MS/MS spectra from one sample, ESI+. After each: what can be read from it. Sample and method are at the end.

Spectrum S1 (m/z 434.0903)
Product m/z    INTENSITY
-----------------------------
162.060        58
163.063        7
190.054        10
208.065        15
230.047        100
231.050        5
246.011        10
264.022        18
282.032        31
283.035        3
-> Tentative formulas, best first: C15H20N3O10S+, score 0.11. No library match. RT = 164 s

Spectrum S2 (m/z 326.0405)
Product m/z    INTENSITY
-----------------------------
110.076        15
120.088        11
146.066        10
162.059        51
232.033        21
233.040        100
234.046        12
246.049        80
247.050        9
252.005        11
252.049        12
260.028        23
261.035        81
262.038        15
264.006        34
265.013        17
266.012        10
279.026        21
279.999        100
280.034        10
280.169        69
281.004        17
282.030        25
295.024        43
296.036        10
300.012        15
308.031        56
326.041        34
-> Composition C11H12N5O3S2+; not identified further. RT = 166 s

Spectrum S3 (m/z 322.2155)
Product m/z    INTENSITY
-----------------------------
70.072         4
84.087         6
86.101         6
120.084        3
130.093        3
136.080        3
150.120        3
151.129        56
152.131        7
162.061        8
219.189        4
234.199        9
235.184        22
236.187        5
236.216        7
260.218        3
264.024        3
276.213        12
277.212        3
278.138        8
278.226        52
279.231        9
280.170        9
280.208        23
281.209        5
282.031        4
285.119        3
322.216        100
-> Losses from the precursor: C3H6 to 280.170, CO2 to 278.226, C3H2O3 to 236.216. No confident formula. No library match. RT = 169 s

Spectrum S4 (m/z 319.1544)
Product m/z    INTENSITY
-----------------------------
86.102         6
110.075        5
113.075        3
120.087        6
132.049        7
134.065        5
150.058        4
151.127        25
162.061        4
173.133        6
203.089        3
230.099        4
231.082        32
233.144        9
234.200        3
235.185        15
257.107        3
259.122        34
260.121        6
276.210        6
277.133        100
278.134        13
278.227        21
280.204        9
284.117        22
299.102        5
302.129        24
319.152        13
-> Ion formula probably C14H19N6O3+. A better scan would help confirm this. Estimated probability 0.74. RT = 170 s.
Peaks: 259.122 C13H15N4O2+ (CH4N2O lost) | 277.133 C13H17N4O3+ (CH2N2 lost) | 284.117 C14H14N5O2+ (H2O + NH3 lost) | 302.129 C14H16N5O3+ (NH3 lost) | 319.152 precursor

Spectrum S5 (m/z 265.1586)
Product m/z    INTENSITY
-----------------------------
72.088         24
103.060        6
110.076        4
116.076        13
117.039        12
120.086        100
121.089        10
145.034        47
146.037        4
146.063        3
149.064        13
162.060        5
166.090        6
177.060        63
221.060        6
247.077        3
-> C14H21N2O3+; most likely C14H20N2O3 as [M+H]+. No structure assigned. Some main peaks are unassigned, so the spectrum may be mixed. RT = 171 s

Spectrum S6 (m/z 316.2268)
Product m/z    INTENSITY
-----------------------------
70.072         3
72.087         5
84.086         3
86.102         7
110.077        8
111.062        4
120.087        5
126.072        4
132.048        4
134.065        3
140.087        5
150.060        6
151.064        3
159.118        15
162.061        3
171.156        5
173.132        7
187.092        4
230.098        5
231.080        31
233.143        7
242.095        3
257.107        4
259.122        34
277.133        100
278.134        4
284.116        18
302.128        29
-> Ion formula probably C15H30N3O4+. A better scan would help confirm this. Some main peaks are unassigned, so the spectrum may be mixed. RT = 172 s

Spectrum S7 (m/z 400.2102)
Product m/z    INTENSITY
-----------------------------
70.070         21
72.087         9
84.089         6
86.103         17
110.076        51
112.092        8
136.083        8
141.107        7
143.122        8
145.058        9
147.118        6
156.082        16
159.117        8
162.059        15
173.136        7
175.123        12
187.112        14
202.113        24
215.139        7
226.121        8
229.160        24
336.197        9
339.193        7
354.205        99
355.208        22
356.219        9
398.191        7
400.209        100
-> Losses from the precursor: CH2O2 to 354.205. By mass alone: 156.082 C11H10N+, 147.118 C11H15+. No confident formula. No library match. RT = 174 s

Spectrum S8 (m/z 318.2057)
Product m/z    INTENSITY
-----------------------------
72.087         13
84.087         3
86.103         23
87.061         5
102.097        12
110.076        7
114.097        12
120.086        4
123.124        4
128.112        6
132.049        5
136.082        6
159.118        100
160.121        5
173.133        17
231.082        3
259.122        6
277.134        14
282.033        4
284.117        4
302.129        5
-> C14H28N3O5+; most likely C14H27N3O5 as [M+H]+. No structure assigned. Likely class: Carboxylic acids and derivatives. A better scan would help confirm this. Estimated probability 0.84. RT = 177 s.
Peaks: 159.118 C12H15+ | 173.133 C13H17+
Possible structures for C14H27N3O5 [M+H]+ (probability): Ser-Val-Leu, CC(C)CC(NC(=O)C(NC(=O)C(N)CO)C(C)C)C(=O)O: 0.11 | Ser-Val-Ile, CCC(C)C(NC(=O)C(NC(=O)C(N)CO)C(C)C)C(=O)O: 0.06 | not listed: 0.83

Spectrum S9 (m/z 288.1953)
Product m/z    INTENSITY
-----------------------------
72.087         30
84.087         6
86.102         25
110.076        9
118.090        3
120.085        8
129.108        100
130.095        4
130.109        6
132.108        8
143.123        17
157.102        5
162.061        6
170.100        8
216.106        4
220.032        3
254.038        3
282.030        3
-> C13H26N3O4+; most likely C13H25N3O4 as [M+H]+. No structure assigned. Some main peaks are unassigned, so the spectrum may be mixed. RT = 178 s

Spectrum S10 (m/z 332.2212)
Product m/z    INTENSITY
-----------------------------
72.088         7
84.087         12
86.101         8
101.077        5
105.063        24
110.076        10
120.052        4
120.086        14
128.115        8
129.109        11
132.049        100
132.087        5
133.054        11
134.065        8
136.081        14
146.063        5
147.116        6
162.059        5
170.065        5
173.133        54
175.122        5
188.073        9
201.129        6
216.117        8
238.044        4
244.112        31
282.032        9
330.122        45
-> C15H30N3O5+; most likely C15H29N3O5 as [M+H]+. No structure assigned. Some main peaks are unassigned, so the spectrum may be mixed. RT = 178 s

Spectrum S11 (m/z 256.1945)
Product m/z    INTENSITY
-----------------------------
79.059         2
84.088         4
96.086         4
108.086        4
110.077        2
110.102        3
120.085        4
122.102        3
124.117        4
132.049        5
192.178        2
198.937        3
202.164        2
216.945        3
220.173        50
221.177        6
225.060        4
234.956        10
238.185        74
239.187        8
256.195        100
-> Ion formula probably C14H26NO3+. A better scan would help confirm this. RT = 179 s

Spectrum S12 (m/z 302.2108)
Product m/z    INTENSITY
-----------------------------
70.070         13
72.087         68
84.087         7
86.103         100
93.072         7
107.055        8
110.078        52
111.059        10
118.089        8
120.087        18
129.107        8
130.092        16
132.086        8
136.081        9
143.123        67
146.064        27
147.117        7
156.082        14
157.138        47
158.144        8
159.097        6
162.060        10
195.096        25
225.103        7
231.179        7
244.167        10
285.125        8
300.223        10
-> Ion formula probably C14H28N3O4+. A better scan would help confirm this. Some main peaks are unassigned, so the spectrum may be mixed. RT = 180 s

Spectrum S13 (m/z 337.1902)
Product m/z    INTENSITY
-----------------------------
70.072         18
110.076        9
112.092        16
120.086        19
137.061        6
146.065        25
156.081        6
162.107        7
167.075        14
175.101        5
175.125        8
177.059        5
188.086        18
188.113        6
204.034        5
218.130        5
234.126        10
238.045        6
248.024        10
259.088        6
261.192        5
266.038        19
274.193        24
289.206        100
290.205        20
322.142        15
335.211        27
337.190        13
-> Probably not a sample metabolite as such: calcium adduct ion, CaC18H33OS+. Estimated probability 0.52. RT = 184 s

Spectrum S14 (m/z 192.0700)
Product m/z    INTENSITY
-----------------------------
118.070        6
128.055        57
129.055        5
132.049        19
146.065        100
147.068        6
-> [M+H]+ of C7H13NO3S; best candidate, uncertain: N-acetyl-dl-methionine, CSCCC(NC(C)=O)C(=O)O. Likely class: Carboxylic acids and derivatives. Estimated probability 0.52. RT = 184 s.
Peaks: 118.070 C5H12NS+ (C2H2O3 lost) | 128.055 C6H10NS+ (CH2O2 + H2O lost) | 129.055 C6H9O3+ (CH5NS lost) | 132.049 C5H10NOS+ (C2H4O2 lost) | 146.065 C6H12NOS+ (CH2O2 lost)
Possible structures for C7H13NO3S [M+H]+ (probability): N-acetyl-dl-methionine, CSCCC(NC(C)=O)C(=O)O: 0.52 | CC(=O)CNC(CCS)C(=O)O: 0.05 | not listed: 0.43

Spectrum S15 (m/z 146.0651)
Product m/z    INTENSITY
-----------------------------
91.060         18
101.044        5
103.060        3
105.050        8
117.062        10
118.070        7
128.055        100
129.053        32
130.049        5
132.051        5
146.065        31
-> C6H12NOS+; most likely C6H11NOS as [M+H]+. No structure assigned. A better scan would help confirm this. Estimated probability 0.79. RT = 185 s.
Peaks: 118.070 C5H12NS+ (CO lost) | 128.055 C6H10NS+ (H2O lost) | 146.065 precursor

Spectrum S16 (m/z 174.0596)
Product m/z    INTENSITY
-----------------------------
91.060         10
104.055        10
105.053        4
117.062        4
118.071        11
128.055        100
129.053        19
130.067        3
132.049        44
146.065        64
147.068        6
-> Ion formula probably C7H12NO2S+. Estimated probability 0.51. RT = 185 s.
Peaks: 118.071 C5H12NS+ (C2O2 lost) | 128.055 C6H10NS+ (CH2O2 lost) | 132.049 C5H10NOS+ (C2H2O lost) | 146.065 C6H12NOS+ (CO lost)
Possible structures for C7H13NO3S [M+H-H2O]+ (probability): N-acetyl-dl-methionine, CSCCC(NC(C)=O)C(=O)O: 0.21 | not listed: 0.79

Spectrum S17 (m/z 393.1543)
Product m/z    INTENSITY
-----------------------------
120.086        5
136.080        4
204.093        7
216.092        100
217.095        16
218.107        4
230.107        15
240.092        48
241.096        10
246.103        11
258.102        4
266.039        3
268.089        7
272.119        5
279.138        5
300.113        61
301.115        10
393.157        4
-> [M+H]+ of C16H20N6O6; best candidate, uncertain: COC(=O)NC(C(=O)OC)C(O)Cc1c(C)nc2n(C)c3nc[nH]c3c(=O)n12. Estimated probability 0.65. RT = 189 s.
Peaks: 279.138 C15H15N6+ | 300.113 C14H14N5O3+ (C2H7NO3 lost) | 393.157 precursor
Possible structures for C16H20N6O6 [M+H]+ (probability): COC(=O)NC(C(=O)OC)C(O)Cc1c(C)nc2n(C)c3nc[nH]c3c(=O)n12: 0.65 | COC(=O)NC(CC(O)c1c(C)nc2n(C)c3nc[nH]c3c(=O)n12)C(=O)OC (in silico): 0.03 | not listed: 0.32

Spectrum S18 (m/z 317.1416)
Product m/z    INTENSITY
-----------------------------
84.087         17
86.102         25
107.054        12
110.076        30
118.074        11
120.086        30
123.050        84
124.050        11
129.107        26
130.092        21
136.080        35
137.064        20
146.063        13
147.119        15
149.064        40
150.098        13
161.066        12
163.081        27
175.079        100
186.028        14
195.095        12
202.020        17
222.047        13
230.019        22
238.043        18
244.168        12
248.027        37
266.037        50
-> Ion formula probably C18H21O5+. A better scan would help confirm this. Some main peaks are unassigned, so the spectrum may be mixed. RT = 190 s

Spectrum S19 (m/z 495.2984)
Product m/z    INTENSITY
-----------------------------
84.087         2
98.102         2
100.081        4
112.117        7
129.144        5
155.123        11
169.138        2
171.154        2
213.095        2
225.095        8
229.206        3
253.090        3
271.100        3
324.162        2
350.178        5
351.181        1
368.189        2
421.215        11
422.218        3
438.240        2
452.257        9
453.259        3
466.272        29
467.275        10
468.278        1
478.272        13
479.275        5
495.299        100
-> C28H39N4O4+; most likely C28H38N4O4 as [M+H]+. No structure assigned. Likely class: Macrolactams. Estimated probability 0.77. RT = 194 s.
Peaks: 324.162 C20H22NO3+ | 350.178 C22H24NO3+ | 368.189 C22H26NO4+ | 421.215 C25H29N2O4+ (C3H10N2 lost) | 438.240 C25H32N3O4+ (C3H7N lost) | 452.257 C26H34N3O4+ (C2H5N lost) | 466.272 C27H36N3O4+ (CH3N lost) | 478.272 C28H36N3O4+ (NH3 lost) | 495.299 precursor
Possible structures for C28H38N4O4 [M+H]+ (probability): O=C1CC2NCCCNCCCCN(CCCN1)C(=O)CCc1ccc(O)c(c1)Oc1ccc2cc1 (in silico): 0.17 | not listed: 0.83

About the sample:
Organism: Mus musculus
MS platform: impact
Study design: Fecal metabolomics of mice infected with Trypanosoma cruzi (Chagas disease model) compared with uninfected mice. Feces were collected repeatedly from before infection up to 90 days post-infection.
Health: Chagas disease (infected)
Time: day 21 post-infection
Infection phase: post
Extract: 50% methanol
Latitude and longitude as deposited: 32.84 N, 117.26 W
Material: feces
Method: LC-MS C18 positive ESI, maXis Impact
Treatment: Trypanosoma cruzi infection (CL+Luc)
